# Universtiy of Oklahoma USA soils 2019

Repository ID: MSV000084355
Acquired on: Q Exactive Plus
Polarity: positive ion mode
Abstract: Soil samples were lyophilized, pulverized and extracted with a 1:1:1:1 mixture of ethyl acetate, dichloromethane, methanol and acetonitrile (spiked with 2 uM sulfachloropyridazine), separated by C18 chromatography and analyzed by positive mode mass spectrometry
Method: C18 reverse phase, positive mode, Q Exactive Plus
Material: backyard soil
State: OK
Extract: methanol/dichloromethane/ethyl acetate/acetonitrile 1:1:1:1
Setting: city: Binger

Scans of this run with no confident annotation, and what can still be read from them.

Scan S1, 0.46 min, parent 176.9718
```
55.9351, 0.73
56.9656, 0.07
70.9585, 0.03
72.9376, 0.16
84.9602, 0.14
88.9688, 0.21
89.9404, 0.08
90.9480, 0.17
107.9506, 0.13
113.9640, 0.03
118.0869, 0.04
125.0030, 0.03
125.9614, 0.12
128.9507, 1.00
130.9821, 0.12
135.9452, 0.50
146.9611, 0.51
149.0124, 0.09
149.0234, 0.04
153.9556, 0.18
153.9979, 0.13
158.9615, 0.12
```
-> Likely inorganic or metal-containing ion. (p = 0.80)

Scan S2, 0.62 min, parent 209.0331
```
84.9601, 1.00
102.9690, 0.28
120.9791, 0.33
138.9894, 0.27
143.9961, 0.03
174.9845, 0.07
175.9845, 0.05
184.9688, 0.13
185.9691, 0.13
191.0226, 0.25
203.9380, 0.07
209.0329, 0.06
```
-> Likely inorganic or metal-containing ion. (p = 0.80)

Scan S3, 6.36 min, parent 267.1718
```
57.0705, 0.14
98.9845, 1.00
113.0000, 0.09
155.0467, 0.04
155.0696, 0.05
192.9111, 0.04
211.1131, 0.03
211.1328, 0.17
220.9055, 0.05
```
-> Likely Tributyl phosphate, CCCCOP(=O)(OCCCC)OCCCC (C12H27O4P, [M+H]+). Class: Organic phosphoric acids and derivatives. (p = 0.89).
Peak formulas, by exact mass: 155.0467: C4H12O4P+; 113.0000: CH6O4P+; 98.9845: H4O4P+; 57.0705: C4H9+
Possible structures for C12H27O4P [M+H]+ (probability): Tributyl phosphate, CCCCOP(=O)(OCCCC)OCCCC 0.89; other 0.11

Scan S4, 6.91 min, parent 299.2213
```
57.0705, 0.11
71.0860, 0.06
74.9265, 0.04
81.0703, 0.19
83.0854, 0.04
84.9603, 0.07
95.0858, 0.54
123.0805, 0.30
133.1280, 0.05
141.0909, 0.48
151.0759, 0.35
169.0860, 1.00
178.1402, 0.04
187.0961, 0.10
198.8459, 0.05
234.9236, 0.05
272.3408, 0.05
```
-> Likely formula C17H30O4 ([M+H]+, ion C17H31O4+). (p = 0.90).
Peak formulas, by exact mass: 187.0961: C9H15O4+; 169.0860: C9H13O3+; 151.0759: C9H11O2+; 141.0909: C8H13O2+; 123.0805: C8H11O+; 95.0858: C7H11+; 83.0854: C6H11+; 81.0703: C6H9+; 71.0860: C5H11+; 57.0705: C4H9+

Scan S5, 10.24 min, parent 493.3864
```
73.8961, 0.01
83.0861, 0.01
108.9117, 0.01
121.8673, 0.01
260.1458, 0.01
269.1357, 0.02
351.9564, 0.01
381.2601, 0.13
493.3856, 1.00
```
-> Best ion formula, uncertain: C28H54NaO5+. (p = 0.51).
Peak formulas, by exact mass: 493.3856: precursor; 381.2601: C20H38NaO5+; 269.1357: C12H22NaO5+; 83.0861: C6H11+

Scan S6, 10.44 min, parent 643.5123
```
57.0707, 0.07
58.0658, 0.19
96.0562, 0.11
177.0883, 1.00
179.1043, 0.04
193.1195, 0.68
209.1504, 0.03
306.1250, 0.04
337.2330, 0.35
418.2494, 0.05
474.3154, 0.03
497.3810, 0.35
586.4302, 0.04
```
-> Small ions: 58.0658 C3H8N+, 57.0707 C4H9+. No confident formula. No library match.

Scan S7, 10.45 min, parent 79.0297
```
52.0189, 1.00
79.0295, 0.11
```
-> Likely formula C4H2N2 ([M+H]+, ion C4H3N2+). This scan alone may not settle the call. (p = 0.89).
Peak formulas, by exact mass: 79.0295: precursor; 52.0189: C3H2N+ (loss of HCN)
Possible structures for C4H2N2 [M+H]+ (probability): fumaronitrile, N#CC=CC#N 0.30; other 0.70

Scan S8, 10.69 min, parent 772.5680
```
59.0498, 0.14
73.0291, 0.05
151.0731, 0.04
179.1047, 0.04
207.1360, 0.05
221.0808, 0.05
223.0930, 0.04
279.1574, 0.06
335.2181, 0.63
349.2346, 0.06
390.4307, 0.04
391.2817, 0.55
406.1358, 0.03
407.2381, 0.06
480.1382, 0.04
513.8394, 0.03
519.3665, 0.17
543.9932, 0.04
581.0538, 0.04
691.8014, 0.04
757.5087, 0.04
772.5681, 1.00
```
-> Small ions: 73.0291 C3H5O2+, 59.0498 C3H7O+. No confident formula. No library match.

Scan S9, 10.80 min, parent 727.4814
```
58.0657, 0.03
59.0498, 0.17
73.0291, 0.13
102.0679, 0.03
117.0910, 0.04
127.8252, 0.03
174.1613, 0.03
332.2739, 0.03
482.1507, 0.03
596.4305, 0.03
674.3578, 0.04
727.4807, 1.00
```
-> Small ions: 174.1613 C8H20N3O+, 73.0291 C3H5O2+, 59.0498 C3H7O+, 58.0657 C3H8N+. No confident formula. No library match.

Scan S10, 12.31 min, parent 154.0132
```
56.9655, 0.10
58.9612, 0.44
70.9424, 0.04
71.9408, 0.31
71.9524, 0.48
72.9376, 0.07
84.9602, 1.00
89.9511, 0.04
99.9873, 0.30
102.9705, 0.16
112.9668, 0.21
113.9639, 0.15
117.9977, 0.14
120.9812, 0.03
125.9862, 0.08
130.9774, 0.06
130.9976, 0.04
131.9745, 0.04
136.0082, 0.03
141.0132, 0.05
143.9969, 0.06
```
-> Likely inorganic or metal-containing ion. (p = 0.80)
